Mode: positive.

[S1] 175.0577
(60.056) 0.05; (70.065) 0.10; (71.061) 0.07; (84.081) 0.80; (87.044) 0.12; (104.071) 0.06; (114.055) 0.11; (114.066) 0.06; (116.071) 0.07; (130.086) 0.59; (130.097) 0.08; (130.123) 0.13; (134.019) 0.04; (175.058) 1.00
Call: By mass alone: 114.066 C4H8N3O+, 71.061 C3H7N2+, 70.065 C4H8N+. No confident formula. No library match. RT = 0.3 min

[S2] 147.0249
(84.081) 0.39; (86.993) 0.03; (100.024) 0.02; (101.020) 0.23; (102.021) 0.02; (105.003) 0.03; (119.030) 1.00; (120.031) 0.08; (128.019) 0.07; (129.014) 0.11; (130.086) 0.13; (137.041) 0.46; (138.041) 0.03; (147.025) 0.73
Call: Likely magnesium adduct ion: MgC2H7N2O4+. RT = 0.2 min

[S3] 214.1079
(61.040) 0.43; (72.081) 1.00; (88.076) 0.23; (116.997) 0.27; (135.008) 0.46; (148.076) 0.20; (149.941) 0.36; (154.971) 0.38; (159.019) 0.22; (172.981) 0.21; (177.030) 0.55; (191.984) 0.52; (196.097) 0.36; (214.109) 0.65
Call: Precursor loses H2O to 196.097. By mass alone: 88.076 C4H10NO+, 72.081 C4H10N+. No confident formula. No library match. RT = 0.1 min

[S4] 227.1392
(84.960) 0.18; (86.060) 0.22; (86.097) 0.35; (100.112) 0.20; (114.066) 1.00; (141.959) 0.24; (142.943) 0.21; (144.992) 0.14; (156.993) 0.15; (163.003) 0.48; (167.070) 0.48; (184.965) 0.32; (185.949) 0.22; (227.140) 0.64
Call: Best ion formula, uncertain: C11H19N2O3+. This ion alone may not settle the call. RT = 0.2 min

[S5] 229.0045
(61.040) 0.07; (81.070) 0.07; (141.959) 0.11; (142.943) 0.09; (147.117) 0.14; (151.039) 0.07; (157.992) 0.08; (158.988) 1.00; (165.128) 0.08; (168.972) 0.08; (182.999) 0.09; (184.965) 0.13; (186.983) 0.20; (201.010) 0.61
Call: Precursor loses CO to 201.010. No confident formula. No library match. RT = 0.1 min

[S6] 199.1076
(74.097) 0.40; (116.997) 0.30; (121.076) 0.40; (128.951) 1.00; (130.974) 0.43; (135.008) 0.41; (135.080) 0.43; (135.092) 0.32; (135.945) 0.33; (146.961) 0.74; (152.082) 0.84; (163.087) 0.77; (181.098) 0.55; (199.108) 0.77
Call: The ion is C9H15N2O3+. A better scan would help confirm this. RT = 0.1 min

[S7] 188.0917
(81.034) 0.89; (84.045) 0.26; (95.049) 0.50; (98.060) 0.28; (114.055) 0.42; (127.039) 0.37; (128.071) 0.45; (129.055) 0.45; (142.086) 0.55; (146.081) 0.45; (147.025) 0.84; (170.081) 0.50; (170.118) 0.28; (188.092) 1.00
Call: C8H14NO4+; most likely C8H13NO4 as [M+H]+. No structure assigned. RT = 0.2 min.
Fragment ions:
  81.034 = C5H5O+
  84.045 = C4H6NO+
  95.049 = C6H7O+
  98.060 = C5H8NO+
  114.055 = C5H8NO2+
  127.039 = C6H7O3+
  128.071 = C6H10NO2+
  129.055 = C6H9O3+
  142.086 = C7H12NO2+
  146.081 = C6H12NO3+
  170.081 = C8H12NO3+
  188.092 = C8H14NO4+ precursor

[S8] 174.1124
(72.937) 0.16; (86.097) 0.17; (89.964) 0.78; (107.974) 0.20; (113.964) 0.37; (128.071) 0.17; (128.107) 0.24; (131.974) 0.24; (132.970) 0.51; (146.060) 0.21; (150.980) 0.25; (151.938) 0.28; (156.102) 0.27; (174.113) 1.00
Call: C8H16NO3+; most likely C8H15NO3 as [M+H]+. No structure assigned. Some main peaks are unassigned, so the spectrum may be mixed. RT = 0.2 min

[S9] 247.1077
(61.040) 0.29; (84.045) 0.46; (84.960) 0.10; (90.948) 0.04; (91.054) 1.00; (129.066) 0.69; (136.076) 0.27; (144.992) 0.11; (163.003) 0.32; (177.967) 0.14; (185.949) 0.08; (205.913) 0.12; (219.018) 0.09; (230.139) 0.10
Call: Likely Antineoplaston A10, O=C1CCC(NC(=O)Cc2ccccc2)C(=O)N1 or a close isomer (C13H14N2O3, [M+H]+). RT = 0.1 min.
Fragment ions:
  84.045 = C4H6NO+
  91.054 = C7H7+
  129.066 = C5H9N2O2+
  136.076 = C8H10NO+
Structure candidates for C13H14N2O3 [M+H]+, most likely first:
  Antineoplaston A10, O=C1CCC(NC(=O)Cc2ccccc2)C(=O)N1: 0.41
  O=C1CCC(NC(=O)C2=CC=CCC=C2)C(=O)N1: 0.04
  other: 0.55

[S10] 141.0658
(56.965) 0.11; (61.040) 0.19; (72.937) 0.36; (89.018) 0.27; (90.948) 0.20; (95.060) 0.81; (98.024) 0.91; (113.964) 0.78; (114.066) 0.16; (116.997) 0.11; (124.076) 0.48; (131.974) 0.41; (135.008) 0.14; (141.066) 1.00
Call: C6H9N2O2+; most likely C6H8N2O2 as [M+H]+. No structure assigned. RT = 0.1 min

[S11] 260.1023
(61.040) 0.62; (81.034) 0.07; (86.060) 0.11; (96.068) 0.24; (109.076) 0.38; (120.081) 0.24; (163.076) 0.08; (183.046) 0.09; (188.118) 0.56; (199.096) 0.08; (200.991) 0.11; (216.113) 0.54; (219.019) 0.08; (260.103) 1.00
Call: Precursor loses CO2 to 216.113. Ranked ion formulas (unconfirmed): C13H14N3O3+ (68% of fragment height). The first would be C13H13N3O3 as [M+H]+. If C13H14N3O3+: fragments: 216.113 C12H14N3O+, 188.118 C11H14N3+, 163.076 C10H11O2+, 120.081 C8H10N+, 109.076 C6H9N2+, 86.060 C4H8NO+, 81.034 C5H5O+. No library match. RT = 0.1 min

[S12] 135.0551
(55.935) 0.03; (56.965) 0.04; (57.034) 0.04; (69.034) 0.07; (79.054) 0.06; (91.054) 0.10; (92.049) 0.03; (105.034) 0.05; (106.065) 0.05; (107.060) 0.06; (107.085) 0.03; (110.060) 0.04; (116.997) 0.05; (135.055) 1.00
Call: The ion is C7H7N2O+. RT = 0.1 min

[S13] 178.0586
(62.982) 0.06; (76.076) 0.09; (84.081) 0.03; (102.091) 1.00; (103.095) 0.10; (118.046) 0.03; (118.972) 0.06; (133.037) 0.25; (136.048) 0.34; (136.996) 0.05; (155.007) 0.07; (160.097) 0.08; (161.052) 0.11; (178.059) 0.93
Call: The ion is C6H9N3NaO2+. RT = 0.3 min

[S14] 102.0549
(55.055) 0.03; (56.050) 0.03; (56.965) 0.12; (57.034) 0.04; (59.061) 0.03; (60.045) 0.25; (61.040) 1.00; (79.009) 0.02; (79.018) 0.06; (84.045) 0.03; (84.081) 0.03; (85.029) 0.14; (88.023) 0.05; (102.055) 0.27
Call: C4H8NO2+; most likely C4H7NO2 as [M+H]+. No structure assigned. Some main peaks are unassigned, so the spectrum may be mixed. RT = 0.2 min

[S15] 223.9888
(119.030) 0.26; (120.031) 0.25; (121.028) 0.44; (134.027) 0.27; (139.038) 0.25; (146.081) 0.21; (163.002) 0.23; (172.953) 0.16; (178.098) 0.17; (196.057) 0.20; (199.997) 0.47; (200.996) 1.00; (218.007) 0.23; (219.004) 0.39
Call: No confident formula. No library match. RT = 0.2 min

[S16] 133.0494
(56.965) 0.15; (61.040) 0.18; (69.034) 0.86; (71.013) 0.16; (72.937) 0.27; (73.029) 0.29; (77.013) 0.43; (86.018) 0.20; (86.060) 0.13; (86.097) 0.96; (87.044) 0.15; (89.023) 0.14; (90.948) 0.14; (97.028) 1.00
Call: Precursor loses 2 H2O to 97.028, CH2O2 to 87.044, C2H4O2 to 73.029, CH2O2 + H2O to 69.034. By mass alone: 89.023 C3H5O3+, 87.044 C4H7O2+, 73.029 C3H5O2+, 71.013 C3H3O2+, 69.034 C4H5O+. No confident formula. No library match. RT = 0.2 min

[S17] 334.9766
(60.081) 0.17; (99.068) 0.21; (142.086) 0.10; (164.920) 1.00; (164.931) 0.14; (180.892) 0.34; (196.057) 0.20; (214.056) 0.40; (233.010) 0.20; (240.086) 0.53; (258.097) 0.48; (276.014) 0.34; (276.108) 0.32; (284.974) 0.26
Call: Likely inorganic or metal-containing ion. A better scan would help confirm this. RT = 0.2 min

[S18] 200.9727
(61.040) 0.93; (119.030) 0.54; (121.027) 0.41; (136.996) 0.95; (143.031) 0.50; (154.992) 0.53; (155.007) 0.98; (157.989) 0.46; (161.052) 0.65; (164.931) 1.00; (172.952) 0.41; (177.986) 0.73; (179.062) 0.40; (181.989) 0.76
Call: No confident formula. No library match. RT = 0.2 min

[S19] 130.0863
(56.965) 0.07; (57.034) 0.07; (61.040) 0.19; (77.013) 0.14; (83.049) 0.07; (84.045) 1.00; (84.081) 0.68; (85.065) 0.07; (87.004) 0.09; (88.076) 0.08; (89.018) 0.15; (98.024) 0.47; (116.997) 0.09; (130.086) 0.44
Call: C6H12NO2+; most likely C6H11NO2 as [M+H]+. No structure assigned. RT = 0.2 min.
Fragment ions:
  57.034 = C3H5O+
  83.049 = C5H7O+
  84.045 = C4H6NO+
  84.081 = C5H10N+
  85.065 = C5H9O+
  88.076 = C4H10NO+
  130.086 = C6H12NO2+ precursor

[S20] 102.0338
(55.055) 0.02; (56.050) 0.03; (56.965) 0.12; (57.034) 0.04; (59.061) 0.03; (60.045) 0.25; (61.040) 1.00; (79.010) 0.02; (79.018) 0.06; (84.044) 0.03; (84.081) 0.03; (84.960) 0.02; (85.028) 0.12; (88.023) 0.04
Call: No confident formula. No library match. RT = 0.1 min

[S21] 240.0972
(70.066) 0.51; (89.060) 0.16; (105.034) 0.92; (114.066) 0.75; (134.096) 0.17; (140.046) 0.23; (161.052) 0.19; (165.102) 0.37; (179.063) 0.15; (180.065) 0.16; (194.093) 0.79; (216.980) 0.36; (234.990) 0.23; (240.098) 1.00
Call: Best ion formula, uncertain: C10H14N3O4+. RT = 0.1 min.
Fragment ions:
  70.066 = C4H8N+
  89.060 = C4H9O2+
  105.034 = C7H5O+
  114.066 = C4H8N3O+
  134.096 = C9H12N+
  140.046 = C5H6N3O2+
  165.102 = C9H13N2O+
  180.065 = C9H10NO3+
  194.093 = C9H12N3O2+
  240.098 = C10H14N3O4+ precursor

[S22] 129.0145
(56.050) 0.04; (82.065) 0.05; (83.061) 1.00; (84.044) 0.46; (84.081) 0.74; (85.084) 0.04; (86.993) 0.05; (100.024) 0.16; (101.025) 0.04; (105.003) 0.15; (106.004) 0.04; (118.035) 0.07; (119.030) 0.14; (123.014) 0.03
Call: Likely magnesium adduct ion: MgC2H5N2O3+. A better scan would help confirm this. RT = 0.2 min

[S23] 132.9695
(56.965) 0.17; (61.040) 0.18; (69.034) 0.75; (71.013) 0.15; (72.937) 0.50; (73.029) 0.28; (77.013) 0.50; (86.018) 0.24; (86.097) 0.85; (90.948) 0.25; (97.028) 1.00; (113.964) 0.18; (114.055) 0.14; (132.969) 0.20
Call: No confident formula. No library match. RT = 0.2 min

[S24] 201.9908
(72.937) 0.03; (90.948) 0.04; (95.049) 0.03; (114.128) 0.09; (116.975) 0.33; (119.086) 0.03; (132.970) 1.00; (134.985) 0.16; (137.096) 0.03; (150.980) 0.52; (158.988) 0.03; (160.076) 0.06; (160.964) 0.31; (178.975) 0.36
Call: Likely inorganic or metal-containing ion. RT = 0.2 min

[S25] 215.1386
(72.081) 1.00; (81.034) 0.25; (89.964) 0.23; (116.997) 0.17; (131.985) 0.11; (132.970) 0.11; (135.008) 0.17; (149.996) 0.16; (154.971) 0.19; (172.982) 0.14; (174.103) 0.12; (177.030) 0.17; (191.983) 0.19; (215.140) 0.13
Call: Best ion formula, uncertain: C10H19N2O3+. A better scan would help confirm this. Some main peaks are unassigned, so the spectrum may be mixed. RT = 0.2 min

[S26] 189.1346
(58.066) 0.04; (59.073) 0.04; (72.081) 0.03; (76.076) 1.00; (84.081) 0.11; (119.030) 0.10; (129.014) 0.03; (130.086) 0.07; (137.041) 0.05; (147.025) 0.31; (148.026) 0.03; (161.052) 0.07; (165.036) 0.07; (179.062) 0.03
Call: Best ion formula, uncertain: C7H17N4O2+. RT = 0.3 min.
Fragment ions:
  76.076 = C3H10NO+
  84.081 = C5H10N+
  130.086 = C6H12NO2+

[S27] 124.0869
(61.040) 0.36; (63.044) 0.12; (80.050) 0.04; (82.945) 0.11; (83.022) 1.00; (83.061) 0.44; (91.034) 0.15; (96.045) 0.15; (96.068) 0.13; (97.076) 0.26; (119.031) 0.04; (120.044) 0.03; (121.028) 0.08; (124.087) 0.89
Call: The ion is C6H10N3+. May be an in-source fragment. RT = 0.2 min

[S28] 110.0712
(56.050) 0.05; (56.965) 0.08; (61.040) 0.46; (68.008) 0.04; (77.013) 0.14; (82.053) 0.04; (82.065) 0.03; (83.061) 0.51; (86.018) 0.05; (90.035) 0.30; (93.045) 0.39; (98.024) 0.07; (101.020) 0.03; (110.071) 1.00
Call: C5H8N3+; most likely C5H7N3 as [M+H]+. No structure assigned. RT = 0.3 min

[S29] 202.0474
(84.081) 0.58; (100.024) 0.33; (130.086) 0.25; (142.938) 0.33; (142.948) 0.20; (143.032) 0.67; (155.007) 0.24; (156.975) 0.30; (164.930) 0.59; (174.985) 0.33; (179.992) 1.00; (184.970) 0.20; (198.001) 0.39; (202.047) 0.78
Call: The ion is C9H9NNaO3+. This ion alone may not settle the call. Some main peaks are unassigned, so the spectrum may be mixed. RT = 0.2 min

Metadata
Sample origin: Homo sapiens
MS platform: Q Exactive
Study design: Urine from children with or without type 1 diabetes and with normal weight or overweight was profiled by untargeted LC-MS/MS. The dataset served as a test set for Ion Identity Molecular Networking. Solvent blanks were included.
Material: urine
Method: C18 RP-UHPLC, positive mode, Q Exactive
Data set: IIN - Seed Urine Data
